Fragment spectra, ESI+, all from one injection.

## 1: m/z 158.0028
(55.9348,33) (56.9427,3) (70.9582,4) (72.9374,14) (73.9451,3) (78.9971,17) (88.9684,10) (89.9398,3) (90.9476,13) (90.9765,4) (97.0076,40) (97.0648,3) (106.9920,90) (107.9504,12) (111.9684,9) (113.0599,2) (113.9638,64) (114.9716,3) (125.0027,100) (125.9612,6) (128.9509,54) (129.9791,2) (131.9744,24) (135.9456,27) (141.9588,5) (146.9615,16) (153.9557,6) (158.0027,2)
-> Probably not a sample metabolite as such: iron adduct ion, FeC5H10O2+. A better scan would help confirm this. Estimated probability 0.95. Retention 2.0 min.

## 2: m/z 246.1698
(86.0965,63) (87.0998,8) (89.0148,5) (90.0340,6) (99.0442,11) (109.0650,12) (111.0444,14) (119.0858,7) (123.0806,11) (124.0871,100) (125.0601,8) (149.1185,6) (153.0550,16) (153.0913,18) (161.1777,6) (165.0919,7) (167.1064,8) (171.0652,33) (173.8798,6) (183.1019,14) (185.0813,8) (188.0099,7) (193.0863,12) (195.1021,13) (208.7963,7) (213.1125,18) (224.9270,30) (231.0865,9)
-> Best ion formula, uncertain: C12H24NO4+. Retention 2.0 min.

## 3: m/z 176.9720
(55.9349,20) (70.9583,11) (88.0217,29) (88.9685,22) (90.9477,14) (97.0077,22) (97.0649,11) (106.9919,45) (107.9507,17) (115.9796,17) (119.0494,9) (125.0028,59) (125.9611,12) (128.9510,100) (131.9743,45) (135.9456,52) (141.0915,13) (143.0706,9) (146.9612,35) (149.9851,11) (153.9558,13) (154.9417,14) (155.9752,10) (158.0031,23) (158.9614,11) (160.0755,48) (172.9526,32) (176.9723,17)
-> Likely inorganic or metal-containing ion. Estimated probability 0.80. Retention 2.0 min.

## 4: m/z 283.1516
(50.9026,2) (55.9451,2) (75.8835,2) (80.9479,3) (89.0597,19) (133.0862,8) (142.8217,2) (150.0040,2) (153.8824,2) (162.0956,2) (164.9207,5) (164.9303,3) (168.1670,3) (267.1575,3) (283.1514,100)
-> Small ions: 133.0862 C6H13O3+, 89.0597 C4H9O2+. Possible markers: 133.0862 (polyethylene glycol unit), 89.0597 (polyethylene glycol unit). No confident formula. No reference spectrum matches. Retention 2.0 min.

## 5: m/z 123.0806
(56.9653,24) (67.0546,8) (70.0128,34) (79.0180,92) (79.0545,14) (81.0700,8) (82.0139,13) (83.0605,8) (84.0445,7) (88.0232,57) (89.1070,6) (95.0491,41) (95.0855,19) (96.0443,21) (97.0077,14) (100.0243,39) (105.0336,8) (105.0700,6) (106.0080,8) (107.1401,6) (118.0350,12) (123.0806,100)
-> Precursor loses CO to 95.0855, C2H4 to 95.0491. C8H11O+; most likely C8H10O as [M+H]+. No structure assigned. Retention 2.0 min.

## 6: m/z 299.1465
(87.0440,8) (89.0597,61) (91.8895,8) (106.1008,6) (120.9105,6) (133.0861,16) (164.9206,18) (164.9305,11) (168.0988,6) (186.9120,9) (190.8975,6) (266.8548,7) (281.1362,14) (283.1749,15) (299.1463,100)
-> Precursor loses H2O to 281.1362. Small ions: 133.0861 C6H13O3+, 89.0597 C4H9O2+, 87.0440 C4H7O2+. Possible markers: 133.0861 (polyethylene glycol unit), 89.0597 (polyethylene glycol unit). Ranked ion formulas (unconfirmed): C13H24NaO6+ (score 0.34, explains 38%). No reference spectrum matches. Retention 2.0 min.

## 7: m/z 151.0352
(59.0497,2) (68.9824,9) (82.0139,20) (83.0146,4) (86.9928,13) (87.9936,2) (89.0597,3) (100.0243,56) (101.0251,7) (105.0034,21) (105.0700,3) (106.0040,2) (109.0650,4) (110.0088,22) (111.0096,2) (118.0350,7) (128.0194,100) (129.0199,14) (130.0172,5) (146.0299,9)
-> Probably not a sample metabolite as such: magnesium adduct ion, MgC5H7N2O2+. Estimated probability 0.79. Retention 2.0 min.

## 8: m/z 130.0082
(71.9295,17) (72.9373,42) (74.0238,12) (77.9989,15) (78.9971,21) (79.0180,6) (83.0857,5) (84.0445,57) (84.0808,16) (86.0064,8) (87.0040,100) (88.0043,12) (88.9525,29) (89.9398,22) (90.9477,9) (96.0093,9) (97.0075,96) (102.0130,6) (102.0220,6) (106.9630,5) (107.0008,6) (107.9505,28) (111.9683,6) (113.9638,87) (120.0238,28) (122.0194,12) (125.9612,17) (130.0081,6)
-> No confident formula. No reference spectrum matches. Retention 2.0 min.

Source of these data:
Source: Homo sapiens
Instrument: Q Exactive
Material: stool
Clinical group: schizophrenia
Method: positive mode, Q Exactive
Title: Schizophrenia and aging study
Accession: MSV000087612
